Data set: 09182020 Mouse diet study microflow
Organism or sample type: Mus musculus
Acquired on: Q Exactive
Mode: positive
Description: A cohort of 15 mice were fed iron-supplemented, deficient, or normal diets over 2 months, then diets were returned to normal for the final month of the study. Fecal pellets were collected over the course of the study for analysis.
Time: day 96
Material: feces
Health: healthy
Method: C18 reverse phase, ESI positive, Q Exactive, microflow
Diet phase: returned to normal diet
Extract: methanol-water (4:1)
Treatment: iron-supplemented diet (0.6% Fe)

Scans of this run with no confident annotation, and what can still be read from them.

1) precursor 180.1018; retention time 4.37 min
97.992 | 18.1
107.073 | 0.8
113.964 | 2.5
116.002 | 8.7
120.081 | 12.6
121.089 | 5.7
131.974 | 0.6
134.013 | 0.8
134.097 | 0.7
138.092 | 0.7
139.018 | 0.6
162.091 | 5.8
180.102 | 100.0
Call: Best ion formula, uncertain: C10H14NO2+.

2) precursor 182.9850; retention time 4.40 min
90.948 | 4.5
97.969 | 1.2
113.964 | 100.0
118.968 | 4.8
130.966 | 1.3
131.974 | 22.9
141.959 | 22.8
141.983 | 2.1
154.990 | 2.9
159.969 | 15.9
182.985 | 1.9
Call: Reads as inorganic or metal-containing ion. Estimated probability 0.80.

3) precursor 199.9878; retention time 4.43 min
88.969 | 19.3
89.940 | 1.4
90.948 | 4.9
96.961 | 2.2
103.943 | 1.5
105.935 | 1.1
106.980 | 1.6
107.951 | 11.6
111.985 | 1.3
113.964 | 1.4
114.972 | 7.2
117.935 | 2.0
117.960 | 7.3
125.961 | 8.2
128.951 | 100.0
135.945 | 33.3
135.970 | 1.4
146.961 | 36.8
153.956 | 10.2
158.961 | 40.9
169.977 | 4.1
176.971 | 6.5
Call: Reads as inorganic or metal-containing ion. Estimated probability 0.80.

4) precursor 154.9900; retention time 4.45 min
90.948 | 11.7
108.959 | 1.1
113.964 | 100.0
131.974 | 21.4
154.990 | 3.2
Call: Reads as inorganic or metal-containing ion. Estimated probability 0.80.

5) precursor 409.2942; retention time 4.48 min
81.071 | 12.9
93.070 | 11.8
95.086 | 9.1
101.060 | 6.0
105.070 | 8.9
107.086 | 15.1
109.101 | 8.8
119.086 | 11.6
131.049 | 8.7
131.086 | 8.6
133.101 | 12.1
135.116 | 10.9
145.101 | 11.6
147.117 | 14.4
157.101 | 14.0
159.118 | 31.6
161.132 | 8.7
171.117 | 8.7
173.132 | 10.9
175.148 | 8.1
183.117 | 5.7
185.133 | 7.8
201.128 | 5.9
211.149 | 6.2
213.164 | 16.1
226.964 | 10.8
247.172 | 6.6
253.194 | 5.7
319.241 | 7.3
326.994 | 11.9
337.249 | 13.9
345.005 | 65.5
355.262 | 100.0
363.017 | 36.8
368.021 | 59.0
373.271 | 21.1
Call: Composition C24H41O5+; not identified further.

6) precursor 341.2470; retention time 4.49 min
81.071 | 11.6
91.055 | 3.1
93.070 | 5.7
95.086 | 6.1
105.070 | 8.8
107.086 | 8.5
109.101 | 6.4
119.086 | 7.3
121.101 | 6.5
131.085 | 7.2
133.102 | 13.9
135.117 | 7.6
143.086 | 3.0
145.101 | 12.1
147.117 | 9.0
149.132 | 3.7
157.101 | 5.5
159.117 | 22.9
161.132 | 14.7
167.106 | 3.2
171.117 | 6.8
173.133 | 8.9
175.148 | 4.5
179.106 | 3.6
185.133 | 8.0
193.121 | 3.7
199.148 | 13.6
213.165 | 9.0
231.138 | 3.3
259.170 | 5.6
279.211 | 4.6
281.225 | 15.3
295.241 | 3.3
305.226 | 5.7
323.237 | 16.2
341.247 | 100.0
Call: C23H33O2+; most likely C23H36O4 as [M+H-2H2O]+. No structure assigned. Likely class: Steroids and steroid derivatives. Estimated probability 0.83.
Peak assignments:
  m/z 341.247 precursor
  m/z 323.237 C23H31O+ (loss of H2O)
  m/z 305.226 C23H29+ (loss of 2 H2O)
  m/z 279.211 C21H27+ (loss of C2H6O2)
  m/z 259.170 C17H23O2+ (loss of C6H10)
  m/z 231.138 C15H19O2+
  m/z 213.165 C16H21+
  m/z 199.148 C15H19+
  m/z 185.133 C14H17+
  m/z 179.106 C11H15O2+
  m/z 175.148 C13H19+
  m/z 173.133 C13H17+
  m/z 171.117 C13H15+
  m/z 167.106 C10H15O2+
  m/z 161.132 C12H17+
  m/z 159.117 C12H15+
  m/z 157.101 C12H13+
  m/z 149.132 C11H17+
  m/z 147.117 C11H15+
  m/z 145.101 C11H13+
  m/z 143.086 C11H11+
  m/z 135.117 C10H15+
  m/z 133.102 C10H13+
  m/z 131.085 C10H11+
  m/z 119.086 C9H11+
  m/z 109.101 C8H13+
  m/z 107.086 C8H11+
  m/z 105.070 C8H9+
  m/z 95.086 C7H11+
  m/z 93.070 C7H9+
  m/z 91.055 C7H7+
  m/z 81.071 C6H9+
Possible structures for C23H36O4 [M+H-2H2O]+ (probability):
  CC(CC(=O)O)C1CCC2C3C=CC4CC(O)CCC4(C)C3CC(O)C12C (8%)
  CC(CC(=O)O)C1C=CC2C3C(O)CC4CC(O)CCC4(C)C3CCC12C (in silico) (3%)
  something else (89%)

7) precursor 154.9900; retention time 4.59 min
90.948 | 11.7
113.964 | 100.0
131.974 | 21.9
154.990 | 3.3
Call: Reads as inorganic or metal-containing ion. Estimated probability 0.80.

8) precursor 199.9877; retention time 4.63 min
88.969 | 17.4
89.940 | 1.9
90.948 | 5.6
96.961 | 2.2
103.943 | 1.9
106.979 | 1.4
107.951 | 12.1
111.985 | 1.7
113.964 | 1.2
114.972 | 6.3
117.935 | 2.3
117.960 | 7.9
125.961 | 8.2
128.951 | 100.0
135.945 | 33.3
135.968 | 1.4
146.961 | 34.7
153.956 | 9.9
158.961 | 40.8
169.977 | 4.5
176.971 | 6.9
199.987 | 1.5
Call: Reads as inorganic or metal-containing ion. Estimated probability 0.80.

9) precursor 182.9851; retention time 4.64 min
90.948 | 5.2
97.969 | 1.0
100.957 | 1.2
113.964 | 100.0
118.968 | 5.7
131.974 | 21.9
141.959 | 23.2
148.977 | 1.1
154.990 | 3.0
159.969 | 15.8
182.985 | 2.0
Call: Reads as inorganic or metal-containing ion. Estimated probability 0.80.

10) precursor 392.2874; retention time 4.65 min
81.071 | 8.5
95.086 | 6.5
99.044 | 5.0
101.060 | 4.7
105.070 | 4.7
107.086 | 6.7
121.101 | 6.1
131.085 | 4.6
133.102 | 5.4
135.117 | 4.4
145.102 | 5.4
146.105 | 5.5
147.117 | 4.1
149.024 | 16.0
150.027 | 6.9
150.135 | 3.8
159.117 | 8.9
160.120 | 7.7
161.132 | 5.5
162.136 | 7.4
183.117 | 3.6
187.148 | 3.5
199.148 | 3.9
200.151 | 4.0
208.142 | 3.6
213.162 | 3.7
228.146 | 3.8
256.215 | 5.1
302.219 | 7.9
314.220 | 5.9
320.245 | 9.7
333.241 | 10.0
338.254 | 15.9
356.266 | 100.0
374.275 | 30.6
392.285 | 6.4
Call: Composition C24H39O4+; not identified further. What was isolated is the M+1 isotope of that ion.

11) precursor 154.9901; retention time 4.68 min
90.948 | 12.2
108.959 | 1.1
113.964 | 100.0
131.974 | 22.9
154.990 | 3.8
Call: Reads as inorganic or metal-containing ion. Estimated probability 0.80.

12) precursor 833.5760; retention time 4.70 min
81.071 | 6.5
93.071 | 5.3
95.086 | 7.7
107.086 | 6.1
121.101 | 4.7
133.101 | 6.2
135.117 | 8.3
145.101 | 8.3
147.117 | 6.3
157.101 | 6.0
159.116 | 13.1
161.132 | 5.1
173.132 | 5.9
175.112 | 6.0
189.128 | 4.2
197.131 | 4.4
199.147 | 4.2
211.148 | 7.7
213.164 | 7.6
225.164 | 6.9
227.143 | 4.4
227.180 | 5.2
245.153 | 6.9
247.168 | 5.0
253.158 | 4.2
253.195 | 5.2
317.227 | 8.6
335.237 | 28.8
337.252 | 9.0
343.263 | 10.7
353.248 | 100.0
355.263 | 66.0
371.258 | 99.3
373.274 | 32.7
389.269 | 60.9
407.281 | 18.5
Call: Small ions: 173.132 C13H17+, 161.132 C12H17+, 157.101 C12H13+, 147.117 C11H15+, 145.101 C11H13+, 135.117 C10H15+, 133.101 C10H13+, 107.086 C8H11+, 95.086 C7H11+, 93.071 C7H9+. No formula scored well. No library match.

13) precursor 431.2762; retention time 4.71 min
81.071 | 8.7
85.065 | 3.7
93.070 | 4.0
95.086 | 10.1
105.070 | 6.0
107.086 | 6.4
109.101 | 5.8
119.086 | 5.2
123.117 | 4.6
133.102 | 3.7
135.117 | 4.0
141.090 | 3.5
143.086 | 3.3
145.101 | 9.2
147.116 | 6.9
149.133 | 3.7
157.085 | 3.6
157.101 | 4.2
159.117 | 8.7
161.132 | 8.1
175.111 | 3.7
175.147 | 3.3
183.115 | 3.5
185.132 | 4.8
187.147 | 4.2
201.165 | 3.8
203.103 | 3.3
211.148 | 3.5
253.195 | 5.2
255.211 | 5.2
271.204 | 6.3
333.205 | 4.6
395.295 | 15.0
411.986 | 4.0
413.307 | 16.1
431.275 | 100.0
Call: Small ions: 159.117 C12H15+, 149.133 C11H17+, 147.116 C11H15+, 145.101 C11H13+, 143.086 C11H11+, 135.117 C10H15+, 133.102 C10H13+, 123.117 C9H15+, 119.086 C9H11+, 109.101 C8H13+, 107.086 C8H11+, 105.070 C8H9+, 95.086 C7H11+, 93.070 C7H9+, 85.065 C5H9O+. No formula scored well. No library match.

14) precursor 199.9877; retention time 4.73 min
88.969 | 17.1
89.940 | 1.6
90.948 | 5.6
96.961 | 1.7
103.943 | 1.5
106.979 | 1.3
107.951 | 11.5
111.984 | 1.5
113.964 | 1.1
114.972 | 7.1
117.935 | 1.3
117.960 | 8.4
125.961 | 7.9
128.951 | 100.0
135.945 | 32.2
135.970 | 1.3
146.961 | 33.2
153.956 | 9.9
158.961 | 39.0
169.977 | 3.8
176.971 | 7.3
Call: Reads as inorganic or metal-containing ion. Estimated probability 0.80.

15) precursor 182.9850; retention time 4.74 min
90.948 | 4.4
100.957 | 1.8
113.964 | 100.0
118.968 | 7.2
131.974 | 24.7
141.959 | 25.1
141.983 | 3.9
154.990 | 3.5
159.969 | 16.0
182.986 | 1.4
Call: Reads as inorganic or metal-containing ion. Estimated probability 0.80.
